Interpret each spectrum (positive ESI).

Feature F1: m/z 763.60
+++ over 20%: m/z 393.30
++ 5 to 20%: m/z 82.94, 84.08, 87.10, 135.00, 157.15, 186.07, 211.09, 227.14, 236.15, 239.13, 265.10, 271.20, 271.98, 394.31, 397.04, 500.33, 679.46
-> Tentatively Di(2-ethylhexyl) adipate, CCCCC(CC)COC(=O)CCCCC(=O)OCC(CC)CCCC or a related isomer (C22H42O4, [2M+Na]+). This ion alone may not settle the call. Estimated probability 0.58. tR 314 s.

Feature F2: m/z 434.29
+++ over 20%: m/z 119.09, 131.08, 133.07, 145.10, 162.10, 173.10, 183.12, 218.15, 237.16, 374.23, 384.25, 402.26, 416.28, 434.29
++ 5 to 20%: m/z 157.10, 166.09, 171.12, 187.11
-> Best ion formula, uncertain: C25H40NO5+. Estimated probability 0.88. tR 223 s.
Ranked candidates for C25H39NO5 [M+H]+: Flavichalasine F, COC1CC(=O)C23C(=O)NC(CC(C)C)C2C(C)C(C)=CC3C=C(C)CCC(O)C1O, p=14%; none of these, p=86%

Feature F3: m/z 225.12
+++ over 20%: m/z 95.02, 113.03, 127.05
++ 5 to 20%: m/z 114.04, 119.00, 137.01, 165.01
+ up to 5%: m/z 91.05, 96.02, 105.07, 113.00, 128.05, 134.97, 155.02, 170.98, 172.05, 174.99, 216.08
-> Ion C11H17N2O3+, likely [M+H]+ of C11H16N2O3; structure open. Estimated probability 0.78. tR 119 s.

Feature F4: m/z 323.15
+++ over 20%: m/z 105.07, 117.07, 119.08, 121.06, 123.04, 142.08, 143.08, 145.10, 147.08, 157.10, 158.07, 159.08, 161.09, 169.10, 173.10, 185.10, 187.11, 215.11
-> Ion formula C17H23O6+; adduct and structure open. Likely class: Prenol lipids. Estimated probability 0.95. tR 124 s.
Ranked candidates: NT 2 Toxin, CC(=O)OC1C(O)C2OC3C=C(C)C(O)CC3(CO)C1(C)C21CO1 as [M+H-H2O]+, p=30%; CC(=O)OCC12CCC(C)=CC1OC1C(=O)C(O)C2(C)C12CO2 as [M+H]+, p=4%; none of these, p=66%

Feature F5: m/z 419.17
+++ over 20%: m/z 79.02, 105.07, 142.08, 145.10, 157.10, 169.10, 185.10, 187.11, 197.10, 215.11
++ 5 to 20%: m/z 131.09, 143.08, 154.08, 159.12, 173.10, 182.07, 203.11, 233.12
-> Best ion formula, uncertain: C22H27O8+. Estimated probability 0.57. tR 125 s.
Ranked candidates for C22H26O8 [M+H]+: C=C1C(=O)OC2C=C(C)C(OC(C)=O)CC=C(C=O)CC(OC(=O)C(C)=CCO)C12, p=31%; none of these, p=69%

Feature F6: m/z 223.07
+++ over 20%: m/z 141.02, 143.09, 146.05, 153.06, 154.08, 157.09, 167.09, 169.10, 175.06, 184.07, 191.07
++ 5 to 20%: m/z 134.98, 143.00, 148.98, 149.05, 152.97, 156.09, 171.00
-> Best ion formula, uncertain: C13H12NaO2+. This ion alone may not settle the call. tR 146 s.

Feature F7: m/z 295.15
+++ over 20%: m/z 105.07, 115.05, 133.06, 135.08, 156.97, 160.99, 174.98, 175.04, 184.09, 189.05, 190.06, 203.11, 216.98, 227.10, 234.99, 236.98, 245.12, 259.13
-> Best ion formula, uncertain: C16H23O5+. tR 142 s.

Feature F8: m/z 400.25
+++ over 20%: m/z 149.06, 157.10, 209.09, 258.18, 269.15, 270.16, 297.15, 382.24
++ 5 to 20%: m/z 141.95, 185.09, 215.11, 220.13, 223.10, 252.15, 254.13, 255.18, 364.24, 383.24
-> Best ion formula, uncertain: C24H34NO4+. Estimated probability 0.79. tR 214 s.
Ranked candidates for C24H33NO4 [M+H]+: Aspochalasin B, CC1=CC2C=C(C)C(C)C3C(CC(C)C)NC(=O)C23C(=O)C=CC(=O)C(O)CC1, p=15%; none of these, p=85%

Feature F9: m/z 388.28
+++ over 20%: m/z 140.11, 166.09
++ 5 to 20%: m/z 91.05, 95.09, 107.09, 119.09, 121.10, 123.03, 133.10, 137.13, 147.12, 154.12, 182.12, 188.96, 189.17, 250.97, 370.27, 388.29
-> Best ion formula, uncertain: C24H38NO3+. Estimated probability 0.82. tR 227 s.

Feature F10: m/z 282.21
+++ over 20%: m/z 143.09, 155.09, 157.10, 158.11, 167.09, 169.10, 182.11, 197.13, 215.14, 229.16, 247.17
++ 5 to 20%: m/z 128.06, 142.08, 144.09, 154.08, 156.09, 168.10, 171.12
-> Best ion formula, uncertain: C16H28NO3+. Estimated probability 0.57. tR 165 s.

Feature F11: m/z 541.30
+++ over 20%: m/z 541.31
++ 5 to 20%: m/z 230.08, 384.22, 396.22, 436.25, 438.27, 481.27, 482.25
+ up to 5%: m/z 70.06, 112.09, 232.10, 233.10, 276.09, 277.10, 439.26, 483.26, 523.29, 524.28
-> Best ion formula, uncertain: C29H41N4O6+. Estimated probability 0.58. tR 169 s.

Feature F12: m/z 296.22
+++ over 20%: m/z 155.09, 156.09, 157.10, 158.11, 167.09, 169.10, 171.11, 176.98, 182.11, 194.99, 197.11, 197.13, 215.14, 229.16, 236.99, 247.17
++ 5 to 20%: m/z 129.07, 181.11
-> Best ion formula, uncertain: C17H30NO3+. tR 189 s.

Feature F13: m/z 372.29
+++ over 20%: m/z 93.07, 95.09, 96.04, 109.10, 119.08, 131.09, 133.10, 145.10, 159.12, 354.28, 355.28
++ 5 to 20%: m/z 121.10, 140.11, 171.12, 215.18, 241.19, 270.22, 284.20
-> Best ion formula, uncertain: C24H38NO2+. Estimated probability 0.86. tR 254 s.
Ranked candidates for C24H37NO2 [M+H]+: CCN(C=C1CC2C3CC=C4CC(O)CCC4(C)C3CCC2(C)C1=O)CC, p=10%; Buxtamine, C=C1C(NC)CCC23CC24CCC2(C)C(C(C)=O)C(O)CC2(C)C4CCC13, p=8%; none of these, p=82%

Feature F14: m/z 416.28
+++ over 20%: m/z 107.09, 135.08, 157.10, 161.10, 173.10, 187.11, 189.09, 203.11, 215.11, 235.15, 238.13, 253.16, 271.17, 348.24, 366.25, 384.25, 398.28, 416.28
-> Best ion formula, uncertain: C25H38NO4+. Estimated probability 0.78. tR 229 s.
Ranked candidates for C25H39NO5 [M+H-H2O]+: aspochalasin K, COC1C(O)CCC(C)=CC2C=C(C)C(C)C3C(CC(C)C)NC(=O)C23C(=O)CC1O, p=14%; Flavichalasine F, COC1CC(=O)C23C(=O)NC(CC(C)C)C2C(C)C(C)=CC3C=C(C)CCC(O)C1O, p=4%; none of these, p=82%

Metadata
MS platform: Maxis II HD Bruker q-TOF
Run type: standard
Study: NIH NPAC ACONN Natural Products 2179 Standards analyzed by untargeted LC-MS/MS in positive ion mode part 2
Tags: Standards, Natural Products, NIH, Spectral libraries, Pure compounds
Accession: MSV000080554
